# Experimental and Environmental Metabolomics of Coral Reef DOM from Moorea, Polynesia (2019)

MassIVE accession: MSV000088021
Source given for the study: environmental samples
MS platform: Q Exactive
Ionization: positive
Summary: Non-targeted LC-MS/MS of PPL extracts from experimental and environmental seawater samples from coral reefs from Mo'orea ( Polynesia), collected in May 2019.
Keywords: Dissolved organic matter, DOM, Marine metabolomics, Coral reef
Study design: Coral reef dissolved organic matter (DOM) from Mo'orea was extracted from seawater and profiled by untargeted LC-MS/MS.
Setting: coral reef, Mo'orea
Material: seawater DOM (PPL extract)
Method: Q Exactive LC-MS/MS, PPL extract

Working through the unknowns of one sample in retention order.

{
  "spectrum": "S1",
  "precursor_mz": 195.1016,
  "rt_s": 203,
  "ms2": {"79.054": [112, "C6H7+"],"89.060": 105,"91.054": [97, "C7H7+"],"93.070": [266, "C7H9+"],"95.049": [205, "C6H7O+"],"95.086": [100, "C7H11+"],"97.065": [201, "C6H9O+ loss of C5H6O2"],"99.044": [241, "C5H7O2+ loss of C6H8O"],"105.070": [116, "C8H9+ loss of C3H6O3"],"107.086": [411, "C8H11+ loss of C3H4O3"],"109.065": [277, "C7H9O+ loss of C4H6O2"],"121.065": [165, "C8H9O+ loss of C3H6O2"],"121.101": 132,"123.080": 483,"125.060": [145, "C7H9O2+ loss of C4H6O"],"131.086": [219, "C10H11+ loss of CH2O2 + H2O"],"135.081": 954,"135.117": 91,"137.060": [306, "C8H9O2+ loss of C3H6O"],"138.066": 999,"149.060": [212, "C9H9O2+ loss of C2H6O"],"149.096": 518,"153.055": [156, "C8H9O3+ loss of C3H6"],"153.091": [277, "C9H13O2+ loss of C2H2O"],"155.070": [173, "C8H11O3+ loss of C3H4"],"177.055": 139,"177.091": [764, "C11H13O2+ loss of H2O"],"195.102": [897, "precursor"]}
}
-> Ion C11H15O3+, likely [M+H]+ of C11H14O3; structure open.

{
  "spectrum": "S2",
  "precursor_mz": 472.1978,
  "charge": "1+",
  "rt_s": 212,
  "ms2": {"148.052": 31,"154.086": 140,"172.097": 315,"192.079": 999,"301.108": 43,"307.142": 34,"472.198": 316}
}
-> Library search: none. Formula candidates: C25H30NO8+, score 0.36. Small ions: 172.097 C8H14NO3+, 154.086 C8H12NO2+.

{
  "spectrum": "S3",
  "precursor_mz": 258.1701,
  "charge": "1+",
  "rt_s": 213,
  "ms2": {"95.049": [51, "C6H7O+"],"97.028": [41, "C5H5O2+"],"97.089": 22,"99.044": 26,"103.039": [180, "C4H7O3+"],"107.086": 30,"111.044": [48, "C6H7O2+"],"112.076": 251,"114.091": 28,"125.060": 29,"135.080": 44,"153.091": [62, "C9H13O2+"],"154.123": [999, "C9H16NO+"],"159.081": [86, "C11H11O+ loss of C2H13NO3"],"161.096": [43, "C11H13O+ loss of C2H11NO3"],"163.075": [62, "C10H11O2+ loss of C3H13NO2"],"172.133": [75, "C9H18NO2+ loss of C4H6O2"],"177.091": [174, "C11H13O2+ loss of C2H11NO2"],"179.107": 24,"181.086": [129, "C10H13O3+ loss of C3H11NO"],"187.075": 39,"195.102": [85, "C11H15O3+ loss of C2H9NO"],"199.096": [53, "C10H15O4+ loss of C3H9N"],"205.086": 190,"216.123": [144, "C10H18NO4+ loss of C3H6"],"223.097": 401,"241.107": 372,"258.170": [189, "precursor"]}
}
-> Best ion formula, uncertain: C13H24NO4+. This spectrum alone may not be enough to confirm it.

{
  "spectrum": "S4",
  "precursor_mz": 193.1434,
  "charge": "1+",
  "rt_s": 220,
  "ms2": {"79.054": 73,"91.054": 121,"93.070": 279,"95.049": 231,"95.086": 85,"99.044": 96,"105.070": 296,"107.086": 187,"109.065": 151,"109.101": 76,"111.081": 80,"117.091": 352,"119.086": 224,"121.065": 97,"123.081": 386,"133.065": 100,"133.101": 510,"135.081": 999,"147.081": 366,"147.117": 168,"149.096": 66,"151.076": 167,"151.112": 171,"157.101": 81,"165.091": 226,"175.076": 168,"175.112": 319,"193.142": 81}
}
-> Ion C9H21O4+, likely [M+H]+ of C9H20O4; structure open. Some main peaks are unassigned, so the spectrum may be mixed.

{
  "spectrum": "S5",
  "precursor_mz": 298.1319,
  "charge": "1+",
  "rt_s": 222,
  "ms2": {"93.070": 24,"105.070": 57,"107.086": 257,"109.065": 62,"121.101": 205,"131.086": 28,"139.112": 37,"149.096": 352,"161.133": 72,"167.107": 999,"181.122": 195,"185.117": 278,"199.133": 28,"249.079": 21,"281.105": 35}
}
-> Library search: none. Formula candidates: C11H24NO6S+, score 0.26; C13H21N3O3P+, score 0.10. Small ions: 161.133 C12H17+, 109.065 C7H9O+, 107.086 C8H11+, 105.070 C8H9+.

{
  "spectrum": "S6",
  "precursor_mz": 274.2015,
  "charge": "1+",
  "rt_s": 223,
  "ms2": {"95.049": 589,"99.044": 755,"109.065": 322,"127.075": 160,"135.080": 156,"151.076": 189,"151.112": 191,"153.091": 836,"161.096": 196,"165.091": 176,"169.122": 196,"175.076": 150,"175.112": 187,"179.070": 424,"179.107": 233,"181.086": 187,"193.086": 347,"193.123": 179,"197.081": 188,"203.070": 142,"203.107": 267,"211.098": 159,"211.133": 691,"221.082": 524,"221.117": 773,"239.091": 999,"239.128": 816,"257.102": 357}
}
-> The ion is C14H28NO4+. Some main peaks are unassigned, so the spectrum may be mixed.

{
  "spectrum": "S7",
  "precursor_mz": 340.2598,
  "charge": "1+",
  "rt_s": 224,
  "ms2": {"96.081": [238, "C6H10N+"],"113.107": [117, "C6H13N2+"],"114.091": [260, "C6H12NO+"],"209.165": [569, "C12H21N2O+"],"226.192": [67, "C12H24N3O+"],"227.176": [245, "C12H23N2O2+"],"228.160": 23,"322.249": [999, "C18H32N3O2+ loss of H2O"],"340.260": [868, "precursor"]}
}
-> Likely O=C1CCCCCNC(=O)CCCCCNC(=O)CCCCCN1 (C18H33N3O3, [M+H]+).
Possible structures for C18H33N3O3 [M+H]+ (probability): O=C1CCCCCNC(=O)CCCCCNC(=O)CCCCCN1, p=0.75 | not listed, p=0.25

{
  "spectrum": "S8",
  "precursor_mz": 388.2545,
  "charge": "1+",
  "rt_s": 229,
  "ms2": {"87.044": [46, "C4H7O2+"],"89.060": [999, "C4H9O2+ (piece *CCOCCO)"],"99.044": 24,"133.086": 700,"154.086": 36,"177.112": [188, "C8H17O4+ (piece *CCOCCOCCOCCO)"],"197.129": 22,"221.138": 25,"283.176": 32,"317.139": 29,"327.202": 29,"335.112": 21,"335.149": 43,"353.123": 24,"353.160": 27,"371.228": [244, "C16H35O9+ loss of NH3"]}
}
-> Likely Octaethylene glycol, OCCOCCOCCOCCOCCOCCOCCOCCO (C16H34O9, [M+NH4]+). Class: Organooxygen compounds.
Possible structures for C16H34O9 [M+NH4]+ (probability): Octaethylene glycol, OCCOCCOCCOCCOCCOCCOCCOCCO, p=0.89 | not listed, p=0.11

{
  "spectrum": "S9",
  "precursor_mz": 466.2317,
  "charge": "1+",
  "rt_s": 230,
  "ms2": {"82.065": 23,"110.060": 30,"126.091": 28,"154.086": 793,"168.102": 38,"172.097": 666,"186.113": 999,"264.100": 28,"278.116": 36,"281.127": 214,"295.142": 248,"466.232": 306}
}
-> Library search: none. Formula candidates: C24H33N3NaO5+, score 0.18. Small ions: 172.097 C8H14NO3+, 154.086 C8H12NO2+.

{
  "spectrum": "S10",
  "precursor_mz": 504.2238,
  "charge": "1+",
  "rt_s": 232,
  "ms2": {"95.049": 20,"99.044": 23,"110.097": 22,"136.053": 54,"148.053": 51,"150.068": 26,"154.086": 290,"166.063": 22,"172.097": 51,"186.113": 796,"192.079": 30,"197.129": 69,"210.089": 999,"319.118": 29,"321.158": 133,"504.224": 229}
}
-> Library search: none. No confident formula. Small ions: 172.097 C8H14NO3+, 154.086 C8H12NO2+.

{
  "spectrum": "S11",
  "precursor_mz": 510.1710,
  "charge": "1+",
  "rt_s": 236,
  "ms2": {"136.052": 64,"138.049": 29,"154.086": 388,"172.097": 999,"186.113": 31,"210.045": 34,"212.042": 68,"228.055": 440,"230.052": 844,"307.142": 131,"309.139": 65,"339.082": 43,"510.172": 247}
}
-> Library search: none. No confident formula. Small ions: 172.097 C8H14NO3+, 154.086 C8H12NO2+.

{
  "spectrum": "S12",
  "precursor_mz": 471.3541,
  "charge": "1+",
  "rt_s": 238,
  "ms2": {"79.054": 7,"95.049": 6,"96.081": [61, "C6H10N+"],"97.065": 8,"99.044": 6,"109.065": 5,"113.107": [21, "C6H13N2+"],"114.091": [251, "C6H12NO+"],"115.075": 8,"132.102": [31, "C6H14NO2+"],"154.086": [21, "C8H12NO2+"],"172.097": 9,"197.129": [14, "C10H17N2O2+"],"209.165": [95, "C12H21N2O+"],"210.149": 10,"226.192": [16, "C12H24N3O+"],"227.176": [116, "C12H23N2O2+"],"228.160": [185, "C12H22NO3+"],"245.186": [106, "C12H25N2O3+"],"322.249": [63, "C18H32N3O2+"],"340.260": [57, "C18H34N3O3+"],"341.244": [83, "C18H33N2O4+"],"358.270": [157, "C18H36N3O4+"],"435.332": [13, "C24H43N4O3+ loss of 2 H2O"],"453.344": [81, "C24H45N4O4+ loss of H2O"],"454.328": [39, "C24H44N3O5+ loss of NH3"],"471.355": [999, "precursor"]}
}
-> Tentatively NCCCCCC(=O)NCCCCCC(=O)NCCCCCC(=O)NCCCCCC(=O)O (C24H46N4O5, [M+H]+). Class: Fatty Acyls.
Possible structures for C24H46N4O5 [M+H]+ (probability): NCCCCCC(=O)NCCCCCC(=O)NCCCCCC(=O)NCCCCCC(=O)O, p=0.60 | not listed, p=0.40

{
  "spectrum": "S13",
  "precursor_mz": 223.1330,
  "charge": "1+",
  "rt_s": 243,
  "ms2": {"93.070": [328, "C7H9+"],"95.049": [616, "C6H7O+"],"99.044": [681, "C5H7O2+"],"105.070": [302, "C8H9+"],"107.086": [416, "C8H11+"],"109.065": [448, "C7H9O+"],"111.080": [308, "C7H11O+"],"119.086": [306, "C9H11+"],"121.065": [502, "C8H9O+"],"123.080": 278,"131.086": [340, "C10H11+ loss of C3H8O3"],"135.080": 735,"145.101": 470,"147.081": [335, "C10H11O+ loss of C3H8O2"],"149.096": 336,"159.081": [387, "C11H11O+ loss of C2H8O2"],"159.117": [450, "C12H15+ loss of CH2O2 + H2O"],"161.096": [439, "C11H13O+ loss of C2H6O2"],"163.075": [804, "C10H11O2+ loss of C3H8O"],"163.112": [631, "C11H15O+ loss of C2H4O2"],"165.091": [341, "C10H13O2+ loss of C3H6O"],"177.091": [768, "C11H13O2+ loss of C2H6O"],"177.127": [361, "C12H17O+ loss of CH2O2"],"181.086": [395, "C10H13O3+ loss of C3H6"],"187.112": [349, "C13H15O+ loss of 2 H2O"],"205.086": 999,"205.122": [774, "C13H17O2+ loss of H2O"],"223.132": [939, "precursor"]}
}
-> The ion is C13H19O3+.

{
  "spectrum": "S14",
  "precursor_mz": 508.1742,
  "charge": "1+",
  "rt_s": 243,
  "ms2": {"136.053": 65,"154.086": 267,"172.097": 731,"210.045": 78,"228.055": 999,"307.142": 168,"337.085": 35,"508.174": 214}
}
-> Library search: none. No confident formula. Small ions: 172.097 C8H14NO3+, 154.086 C8H12NO2+.

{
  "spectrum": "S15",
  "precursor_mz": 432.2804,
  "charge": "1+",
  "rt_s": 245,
  "ms2": {"87.044": [64, "C4H7O2+"],"89.060": [999, "C4H9O2+ (piece *CCOCCO)"],"95.049": 27,"99.044": 37,"109.065": 28,"125.060": 20,"131.070": 21,"133.086": 713,"154.086": [49, "C8H12NO2+"],"165.091": 23,"177.112": [181, "C8H17O4+ (piece *CCOCCOCCOCCO)"],"197.129": 25,"221.139": 31,"361.165": 32,"371.228": 21,"379.176": 32,"415.254": [164, "C18H39O10+ loss of NH3"]}
}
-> Likely Nonaethylene glycol, OCCOCCOCCOCCOCCOCCOCCOCCOCCO (C18H38O10, [M+NH4]+).
Possible structures for C18H38O10 [M+NH4]+ (probability): Nonaethylene glycol, OCCOCCOCCOCCOCCOCCOCCOCCOCCO, p=0.86 | not listed, p=0.14

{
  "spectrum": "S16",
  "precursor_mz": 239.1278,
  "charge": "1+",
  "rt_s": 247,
  "ms2": {"93.070": [271, "C7H9+"],"95.049": [488, "C6H7O+"],"97.065": [333, "C6H9O+"],"99.044": [879, "C5H7O2+"],"105.070": [216, "C8H9+"],"109.065": [420, "C7H9O+"],"111.080": [550, "C7H11O+"],"119.086": [255, "C9H11+"],"121.065": [254, "C8H9O+"],"123.080": 397,"125.060": [473, "C7H9O2+"],"133.101": 393,"135.080": 369,"139.075": [242, "C8H11O2+"],"149.096": 340,"151.112": [217, "C10H15O+ loss of C3H4O3"],"157.086": [231, "C8H13O3+ loss of C5H6O"],"157.101": [215, "C12H13+ loss of CH6O4"],"161.096": [624, "C11H13O+ loss of C2H6O3"],"163.075": [443, "C10H11O2+ loss of C3H8O2"],"175.112": [655, "C12H15O+ loss of CH2O2 + H2O"],"177.091": [373, "C11H13O2+ loss of C2H6O2"],"179.107": [774, "C11H15O2+ loss of C2H4O2"],"181.086": [457, "C10H13O3+ loss of C3H6O"],"193.122": [379, "C12H17O2+ loss of CH2O2"],"203.107": [698, "C13H15O2+ loss of 2 H2O"],"221.116": 999,"239.127": [601, "precursor"]}
}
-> The ion is C13H19O4+.

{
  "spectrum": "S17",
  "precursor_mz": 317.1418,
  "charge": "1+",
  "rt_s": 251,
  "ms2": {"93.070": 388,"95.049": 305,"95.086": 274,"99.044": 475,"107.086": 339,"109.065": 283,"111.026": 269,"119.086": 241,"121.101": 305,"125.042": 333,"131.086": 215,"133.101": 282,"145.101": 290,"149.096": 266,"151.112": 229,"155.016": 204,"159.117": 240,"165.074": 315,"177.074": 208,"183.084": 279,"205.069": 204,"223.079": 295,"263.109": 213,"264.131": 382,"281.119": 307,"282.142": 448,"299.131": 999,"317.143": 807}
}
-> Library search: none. No confident formula. Mass differences fit H2O to 299.131. Small ions: 159.117 C12H15+, 151.112 C10H15O+, 131.086 C10H11+, 119.086 C9H11+, 109.065 C7H9O+, 107.086 C8H11+, 99.044 C5H7O2+, 95.086 C7H11+, 95.049 C6H7O+, 93.070 C7H9+.

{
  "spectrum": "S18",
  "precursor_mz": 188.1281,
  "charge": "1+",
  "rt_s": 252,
  "ms2": {"79.054": [100, "C6H7+"],"81.070": 40,"83.086": [133, "C6H11+"],"86.060": 26,"93.070": [74, "C7H9+ loss of C2H9NO3"],"97.101": [302, "C7H13+ loss of C2H5NO3"],"100.112": 30,"107.086": [414, "C8H11+ loss of CH7NO3"],"109.101": [109, "C8H13+ loss of CH5NO3"],"111.080": [64, "C7H11O+ loss of C2H7NO2"],"114.091": [90, "C6H12NO+ loss of C3H6O2"],"124.112": [166, "C8H14N+ loss of CH2O2 + H2O"],"125.096": [478, "C8H13O+ loss of CH5NO2"],"135.080": 288,"142.123": [234, "C8H16NO+ loss of CH2O2"],"152.107": [165, "C9H14NO+ loss of 2 H2O"],"153.091": [294, "C9H13O2+ loss of H2O + NH3"],"170.118": [999, "C9H16NO2+ loss of H2O"],"171.102": [80, "C9H15O3+ loss of NH3"]}
}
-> Tentatively 9-amino-9-oxononanoic acid, NC(=O)CCCCCCCC(=O)O (C9H17NO3, [M+H]+).
Possible structures for C9H17NO3 [M+H]+ (probability): 9-amino-9-oxononanoic acid, NC(=O)CCCCCCCC(=O)O, p=0.53 | 8-amino-7-oxononanoic acid, CC(N)C(=O)CCCCCC(=O)O, p=0.07 | 8-amino-2-methyl-8-oxooctanoic acid, CC(CCCCCC(N)=O)C(=O)O, p=0.05 | not listed, p=0.35

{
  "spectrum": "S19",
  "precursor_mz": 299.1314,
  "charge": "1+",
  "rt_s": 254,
  "ms2": {"93.070": [132, "C7H9+"],"95.049": [282, "C6H7O+"],"95.086": [234, "C7H11+"],"99.044": [493, "C5H7O2+"],"107.086": [128, "C8H11+"],"109.065": [223, "C7H9O+"],"111.026": [134, "C6H7S+"],"113.042": [178, "C6H9S+"],"119.086": [158, "C9H11+"],"123.080": 152,"125.060": [116, "C7H9O2+"],"127.075": [139, "C7H11O2+"],"135.081": 116,"143.086": [112, "C11H11+"],"145.101": 211,"153.091": [122, "C9H13O2+"],"155.053": [207, "C8H11OS+"],"159.117": [134, "C12H15+"],"163.058": [168, "C10H11S+"],"165.091": [128, "C10H13O2+"],"187.112": [123, "C13H15O+"],"189.091": [130, "C12H13O2+"],"191.107": [119, "C12H15O2+"],"221.099": [150, "C13H17OS+ loss of C2H6O3"],"223.079": [255, "C12H15O2S+ loss of C3H8O2"],"263.132": 149,"281.139": 141,"299.131": [999, "precursor"]}
}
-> Best ion formula, uncertain: C15H23O4S+.
